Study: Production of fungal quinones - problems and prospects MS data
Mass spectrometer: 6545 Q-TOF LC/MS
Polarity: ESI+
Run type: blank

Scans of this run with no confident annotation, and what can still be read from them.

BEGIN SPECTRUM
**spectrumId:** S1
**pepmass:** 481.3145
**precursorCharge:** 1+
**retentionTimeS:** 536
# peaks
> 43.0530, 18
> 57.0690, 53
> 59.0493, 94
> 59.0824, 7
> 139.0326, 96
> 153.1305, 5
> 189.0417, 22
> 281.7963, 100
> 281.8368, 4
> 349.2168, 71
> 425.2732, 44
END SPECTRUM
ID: By mass alone: 59.0493 C3H7O+, 57.0690 C4H9+. No confident formula. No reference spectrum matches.

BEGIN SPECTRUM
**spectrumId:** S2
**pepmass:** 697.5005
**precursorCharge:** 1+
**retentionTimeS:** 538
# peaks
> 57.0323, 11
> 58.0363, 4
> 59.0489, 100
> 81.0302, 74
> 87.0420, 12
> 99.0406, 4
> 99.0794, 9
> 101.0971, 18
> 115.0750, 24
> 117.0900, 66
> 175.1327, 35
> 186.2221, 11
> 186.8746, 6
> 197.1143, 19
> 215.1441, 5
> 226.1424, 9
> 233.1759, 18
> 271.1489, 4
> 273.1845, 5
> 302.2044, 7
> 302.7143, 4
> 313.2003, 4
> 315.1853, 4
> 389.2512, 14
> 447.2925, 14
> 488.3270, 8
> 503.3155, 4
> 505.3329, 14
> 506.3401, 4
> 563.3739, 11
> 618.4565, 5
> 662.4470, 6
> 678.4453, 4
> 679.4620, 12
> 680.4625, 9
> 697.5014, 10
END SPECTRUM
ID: By mass alone: 115.0750 C6H11O2+, 59.0489 C3H7O+. No confident formula. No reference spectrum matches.

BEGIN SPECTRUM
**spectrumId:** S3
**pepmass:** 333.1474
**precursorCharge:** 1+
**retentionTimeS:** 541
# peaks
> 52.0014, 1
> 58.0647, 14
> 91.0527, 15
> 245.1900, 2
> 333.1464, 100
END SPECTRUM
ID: Ion formula C20H22NaO3+; adduct and structure open. Another ion of the same compound would help confirm this.

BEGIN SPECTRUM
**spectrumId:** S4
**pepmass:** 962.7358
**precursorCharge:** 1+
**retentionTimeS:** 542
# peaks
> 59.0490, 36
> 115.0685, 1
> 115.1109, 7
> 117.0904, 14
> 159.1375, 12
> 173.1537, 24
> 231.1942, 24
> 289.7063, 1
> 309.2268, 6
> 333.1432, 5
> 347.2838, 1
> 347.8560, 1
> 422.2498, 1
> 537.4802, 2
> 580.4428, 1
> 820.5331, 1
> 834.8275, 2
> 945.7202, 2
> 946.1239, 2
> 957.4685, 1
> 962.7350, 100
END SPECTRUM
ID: By mass alone: 173.1537 C10H21O2+, 159.1375 C9H19O2+, 59.0490 C3H7O+. No confident formula. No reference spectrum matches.

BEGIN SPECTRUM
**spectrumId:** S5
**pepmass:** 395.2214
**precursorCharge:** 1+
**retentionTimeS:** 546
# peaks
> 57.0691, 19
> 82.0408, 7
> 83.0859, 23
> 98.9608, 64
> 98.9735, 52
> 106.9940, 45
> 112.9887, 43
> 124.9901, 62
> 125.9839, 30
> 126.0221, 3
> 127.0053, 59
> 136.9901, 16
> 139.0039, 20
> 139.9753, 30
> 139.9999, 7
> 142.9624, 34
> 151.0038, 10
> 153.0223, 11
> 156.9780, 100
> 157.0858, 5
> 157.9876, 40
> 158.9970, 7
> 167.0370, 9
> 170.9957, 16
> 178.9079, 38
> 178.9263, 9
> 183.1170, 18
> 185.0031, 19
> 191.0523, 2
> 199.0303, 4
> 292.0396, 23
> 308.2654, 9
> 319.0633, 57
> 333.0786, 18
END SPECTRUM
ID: By mass alone: 83.0859 C6H11+, 57.0691 C4H9+. No confident formula. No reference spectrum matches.

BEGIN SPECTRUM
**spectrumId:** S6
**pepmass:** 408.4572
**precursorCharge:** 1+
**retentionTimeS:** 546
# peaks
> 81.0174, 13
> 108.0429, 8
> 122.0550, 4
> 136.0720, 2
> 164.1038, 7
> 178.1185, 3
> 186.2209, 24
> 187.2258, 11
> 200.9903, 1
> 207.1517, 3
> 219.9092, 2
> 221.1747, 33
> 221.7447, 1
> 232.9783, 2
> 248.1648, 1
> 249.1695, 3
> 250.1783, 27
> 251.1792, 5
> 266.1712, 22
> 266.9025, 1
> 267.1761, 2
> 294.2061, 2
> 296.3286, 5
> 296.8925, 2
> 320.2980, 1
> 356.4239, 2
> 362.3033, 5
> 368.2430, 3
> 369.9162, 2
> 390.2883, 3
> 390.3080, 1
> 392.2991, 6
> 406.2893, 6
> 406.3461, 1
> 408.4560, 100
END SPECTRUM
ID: Ion formula C28H58N+; adduct and structure open. A better scan would help confirm this.

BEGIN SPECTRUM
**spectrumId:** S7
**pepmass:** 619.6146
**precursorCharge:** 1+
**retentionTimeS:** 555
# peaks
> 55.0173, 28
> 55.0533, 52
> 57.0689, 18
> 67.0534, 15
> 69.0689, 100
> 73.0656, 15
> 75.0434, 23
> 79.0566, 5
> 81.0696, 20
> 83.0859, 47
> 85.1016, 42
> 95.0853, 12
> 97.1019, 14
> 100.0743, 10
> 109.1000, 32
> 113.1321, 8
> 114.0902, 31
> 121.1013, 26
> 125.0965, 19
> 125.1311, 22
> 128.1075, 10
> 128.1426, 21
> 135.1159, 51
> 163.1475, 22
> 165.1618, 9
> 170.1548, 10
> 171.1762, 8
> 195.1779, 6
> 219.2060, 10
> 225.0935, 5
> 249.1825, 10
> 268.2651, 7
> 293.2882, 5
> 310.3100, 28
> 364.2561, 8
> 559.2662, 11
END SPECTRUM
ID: Best ion formula, uncertain: C40H79N2O2+. Another ion of the same compound would help confirm this.
Peaks:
  310.3100 C20H40NO+
  219.2060 C11H27N2O2+
  163.1475 C12H19+
  135.1159 C10H15+
  128.1426 C8H18N+
  128.1075 C7H14NO+
  125.0965 C8H13O+
  121.1013 C9H13+
  114.0902 C6H12NO+
  113.1321 C8H17+
  109.1000 C8H13+
  95.0853 C7H11+
  85.1016 C6H13+
  83.0859 C6H11+
  81.0696 C6H9+
  75.0434 C3H7O2+
  69.0689 C5H9+
  67.0534 C5H7+
  57.0689 C4H9+
  55.0533 C4H7+
  55.0173 C3H3O+

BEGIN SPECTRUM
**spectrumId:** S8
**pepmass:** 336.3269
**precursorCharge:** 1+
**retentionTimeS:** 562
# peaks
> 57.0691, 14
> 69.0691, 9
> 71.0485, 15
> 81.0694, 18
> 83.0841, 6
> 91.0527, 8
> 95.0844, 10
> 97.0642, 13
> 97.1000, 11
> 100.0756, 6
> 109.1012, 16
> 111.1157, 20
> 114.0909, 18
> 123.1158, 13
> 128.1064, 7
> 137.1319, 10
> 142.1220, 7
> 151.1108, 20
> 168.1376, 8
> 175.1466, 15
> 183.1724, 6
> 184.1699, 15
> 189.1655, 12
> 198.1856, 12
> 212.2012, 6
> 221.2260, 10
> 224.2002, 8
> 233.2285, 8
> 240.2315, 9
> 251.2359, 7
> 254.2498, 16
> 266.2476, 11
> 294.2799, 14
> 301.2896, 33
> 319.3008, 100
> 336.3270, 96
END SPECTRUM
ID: Best ion formula, uncertain: C22H42NO+.
Peaks:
  336.3270 precursor
  266.2476 C17H32NO+ (loss of C5H10)
  251.2359 C17H31O+ (loss of C5H11N)
  240.2315 C15H30NO+ (loss of C7H12)
  224.2002 C14H26NO+
  221.2260 C16H29+
  212.2012 C13H26NO+
  184.1699 C11H22NO+
  175.1466 C13H19+
  168.1376 C10H18NO+
  151.1108 C10H15O+
  142.1220 C8H16NO+
  137.1319 C10H17+
  128.1064 C7H14NO+
  123.1158 C9H15+
  114.0909 C6H12NO+
  111.1157 C8H15+
  109.1012 C8H13+
  100.0756 C5H10NO+
  97.1000 C7H13+
  97.0642 C6H9O+
  95.0844 C7H11+
  81.0694 C6H9+
  71.0485 C4H7O+
  69.0691 C5H9+
  57.0691 C4H9+

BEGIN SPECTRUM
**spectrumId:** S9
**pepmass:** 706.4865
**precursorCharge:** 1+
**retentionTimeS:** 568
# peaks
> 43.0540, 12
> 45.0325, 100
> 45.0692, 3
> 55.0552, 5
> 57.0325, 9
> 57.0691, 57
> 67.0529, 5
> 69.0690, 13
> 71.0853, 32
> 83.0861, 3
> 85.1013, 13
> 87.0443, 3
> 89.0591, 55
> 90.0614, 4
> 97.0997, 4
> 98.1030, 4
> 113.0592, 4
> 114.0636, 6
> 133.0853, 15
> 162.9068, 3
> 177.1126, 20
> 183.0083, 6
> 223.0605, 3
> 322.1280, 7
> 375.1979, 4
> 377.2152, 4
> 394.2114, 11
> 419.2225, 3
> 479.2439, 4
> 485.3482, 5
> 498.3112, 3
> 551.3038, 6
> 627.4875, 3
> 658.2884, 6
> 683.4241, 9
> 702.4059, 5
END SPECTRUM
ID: By mass alone: 89.0591 C4H9O2+, 85.1013 C6H13+, 71.0853 C5H11+, 69.0690 C5H9+, 57.0691 C4H9+, 57.0325 C3H5O+, 43.0540 C3H7+. No confident formula. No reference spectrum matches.

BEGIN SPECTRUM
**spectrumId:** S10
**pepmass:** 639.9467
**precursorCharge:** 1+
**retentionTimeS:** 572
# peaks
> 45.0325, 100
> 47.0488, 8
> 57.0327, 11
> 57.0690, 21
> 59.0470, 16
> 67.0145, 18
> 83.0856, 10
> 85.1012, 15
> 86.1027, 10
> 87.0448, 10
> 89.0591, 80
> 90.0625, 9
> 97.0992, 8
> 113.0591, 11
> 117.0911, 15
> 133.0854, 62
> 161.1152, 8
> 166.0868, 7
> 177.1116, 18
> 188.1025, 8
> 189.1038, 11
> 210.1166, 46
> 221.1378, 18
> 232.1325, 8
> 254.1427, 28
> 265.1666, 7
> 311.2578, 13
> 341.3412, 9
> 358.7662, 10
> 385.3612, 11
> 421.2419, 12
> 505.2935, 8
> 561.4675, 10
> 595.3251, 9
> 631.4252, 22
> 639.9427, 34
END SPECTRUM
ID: By mass alone: 133.0854 C6H13O3+, 117.0911 C6H13O2+, 89.0591 C4H9O2+, 85.1012 C6H13+, 83.0856 C6H11+, 57.0690 C4H9+, 57.0327 C3H5O+, 47.0488 C2H7O+. No confident formula. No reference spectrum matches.

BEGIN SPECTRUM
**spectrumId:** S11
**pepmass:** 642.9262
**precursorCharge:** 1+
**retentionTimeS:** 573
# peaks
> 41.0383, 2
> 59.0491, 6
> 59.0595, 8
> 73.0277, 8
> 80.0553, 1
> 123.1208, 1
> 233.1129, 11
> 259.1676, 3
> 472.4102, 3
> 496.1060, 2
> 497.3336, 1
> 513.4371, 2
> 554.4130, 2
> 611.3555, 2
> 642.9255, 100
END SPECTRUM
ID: By mass alone: 73.0277 C3H5O2+, 59.0595 C2H7N2+, 59.0491 C3H7O+, 41.0383 C3H5+. No confident formula. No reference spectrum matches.

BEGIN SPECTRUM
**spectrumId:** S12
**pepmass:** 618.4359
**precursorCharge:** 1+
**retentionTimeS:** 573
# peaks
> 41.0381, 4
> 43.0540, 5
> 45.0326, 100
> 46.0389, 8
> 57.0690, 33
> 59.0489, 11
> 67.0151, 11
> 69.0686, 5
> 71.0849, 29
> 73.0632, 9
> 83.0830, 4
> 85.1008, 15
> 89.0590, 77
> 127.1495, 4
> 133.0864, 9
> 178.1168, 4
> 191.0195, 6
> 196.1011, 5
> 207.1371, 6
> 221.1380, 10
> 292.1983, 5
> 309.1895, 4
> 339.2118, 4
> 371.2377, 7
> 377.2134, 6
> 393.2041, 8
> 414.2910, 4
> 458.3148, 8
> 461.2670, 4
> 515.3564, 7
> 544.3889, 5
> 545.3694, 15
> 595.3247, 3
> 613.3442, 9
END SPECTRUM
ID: By mass alone: 89.0590 C4H9O2+, 85.1008 C6H13+, 71.0849 C5H11+, 59.0489 C3H7O+, 57.0690 C4H9+, 45.0326 C2H5O+. Ranked ion formulas (unconfirmed): C34H61NNaO7+ (75% of fragment height). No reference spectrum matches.

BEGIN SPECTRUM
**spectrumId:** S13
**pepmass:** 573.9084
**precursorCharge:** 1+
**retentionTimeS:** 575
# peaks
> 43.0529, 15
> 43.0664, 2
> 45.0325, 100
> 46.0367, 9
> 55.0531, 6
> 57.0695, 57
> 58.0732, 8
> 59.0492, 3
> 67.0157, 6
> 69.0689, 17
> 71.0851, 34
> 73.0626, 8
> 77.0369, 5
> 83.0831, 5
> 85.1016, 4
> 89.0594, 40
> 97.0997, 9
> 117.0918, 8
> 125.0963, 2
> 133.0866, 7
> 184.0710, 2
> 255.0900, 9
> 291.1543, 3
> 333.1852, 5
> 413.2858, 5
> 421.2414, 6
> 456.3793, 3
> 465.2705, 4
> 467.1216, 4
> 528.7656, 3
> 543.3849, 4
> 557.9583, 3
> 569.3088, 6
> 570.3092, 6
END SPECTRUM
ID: By mass alone: 89.0594 C4H9O2+, 71.0851 C5H11+, 69.0689 C5H9+, 57.0695 C4H9+. No confident formula. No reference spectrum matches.

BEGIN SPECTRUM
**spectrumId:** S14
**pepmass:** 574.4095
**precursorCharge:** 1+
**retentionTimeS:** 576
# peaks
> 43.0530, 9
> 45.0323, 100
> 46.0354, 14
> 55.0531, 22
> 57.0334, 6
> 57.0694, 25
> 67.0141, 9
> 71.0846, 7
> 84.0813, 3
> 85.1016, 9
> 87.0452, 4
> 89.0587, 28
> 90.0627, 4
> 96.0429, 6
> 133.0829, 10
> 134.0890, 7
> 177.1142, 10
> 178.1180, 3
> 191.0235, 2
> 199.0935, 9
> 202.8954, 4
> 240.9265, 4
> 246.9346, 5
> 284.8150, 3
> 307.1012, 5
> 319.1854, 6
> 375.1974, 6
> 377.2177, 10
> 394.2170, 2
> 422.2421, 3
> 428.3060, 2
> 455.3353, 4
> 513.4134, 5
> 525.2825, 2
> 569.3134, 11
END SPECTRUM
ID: By mass alone: 89.0587 C4H9O2+, 85.1016 C6H13+, 71.0846 C5H11+, 57.0694 C4H9+, 57.0334 C3H5O+. No confident formula. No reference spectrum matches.

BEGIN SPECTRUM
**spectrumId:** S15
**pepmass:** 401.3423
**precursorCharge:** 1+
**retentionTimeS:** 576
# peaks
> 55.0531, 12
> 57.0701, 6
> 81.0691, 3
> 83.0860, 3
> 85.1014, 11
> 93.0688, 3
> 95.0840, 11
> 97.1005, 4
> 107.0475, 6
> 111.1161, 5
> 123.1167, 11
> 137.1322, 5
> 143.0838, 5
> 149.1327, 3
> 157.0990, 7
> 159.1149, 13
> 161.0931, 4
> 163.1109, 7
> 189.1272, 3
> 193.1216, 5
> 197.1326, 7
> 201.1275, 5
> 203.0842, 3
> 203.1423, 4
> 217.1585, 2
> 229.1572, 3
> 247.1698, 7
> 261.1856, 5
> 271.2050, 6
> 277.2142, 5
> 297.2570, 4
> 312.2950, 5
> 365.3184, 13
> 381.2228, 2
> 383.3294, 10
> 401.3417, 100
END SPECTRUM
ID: Ion formula C27H45O2+; adduct and structure open. Class: Steroids and steroid derivatives.
Peaks:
  401.3417 precursor
  383.3294 C27H43O+ (loss of H2O)
  365.3184 C27H41+ (loss of 2 H2O)
  297.2570 C22H33+
  277.2142 C18H29O2+
  271.2050 C19H27O+
  229.1572 C16H21O+
  217.1585 C15H21O+
  203.1423 C14H19O+
  201.1275 C14H17O+
  197.1326 C15H17+
  193.1216 C12H17O2+
  189.1272 C13H17O+
  163.1109 C11H15O+
  149.1327 C11H17+
  137.1322 C10H17+
  123.1167 C9H15+
  111.1161 C8H15+
  97.1005 C7H13+
  93.0688 C7H9+
  85.1014 C6H13+
  83.0860 C6H11+
  81.0691 C6H9+
  57.0701 C4H9+
  55.0531 C4H7+
Possible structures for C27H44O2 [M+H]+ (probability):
  alfacalcidol, C=C1C(=CC=C2CCCC3(C)C2CCC3C(C)CCCC(C)C)CC(O)CC1O, p=32%
  7-Oxocholesterol, CC(C)CCCC(C)C1CCC2C3C(=O)C=C4CC(O)CCC4(C)C3CCC12C, p=17%
  cholesta-5,7-dien-3beta,25-diol, CC(CCCC(C)(C)O)C1CCC2C3=CC=C4CC(O)CCC4(C)C3CCC21C, p=11%
  other, p=40%

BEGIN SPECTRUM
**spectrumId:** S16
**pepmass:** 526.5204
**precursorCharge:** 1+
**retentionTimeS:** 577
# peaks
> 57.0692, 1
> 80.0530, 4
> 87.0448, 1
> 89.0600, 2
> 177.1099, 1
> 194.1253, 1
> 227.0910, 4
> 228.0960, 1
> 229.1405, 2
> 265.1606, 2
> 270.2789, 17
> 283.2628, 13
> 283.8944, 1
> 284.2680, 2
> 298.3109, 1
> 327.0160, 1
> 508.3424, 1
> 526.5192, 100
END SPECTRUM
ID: Best ion formula, uncertain: C33H68NO3+.
Peaks:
  526.5192 precursor
  298.3109 C19H40NO+
  283.2628 C18H35O2+
  270.2789 C17H36NO+
  57.0692 C4H9+
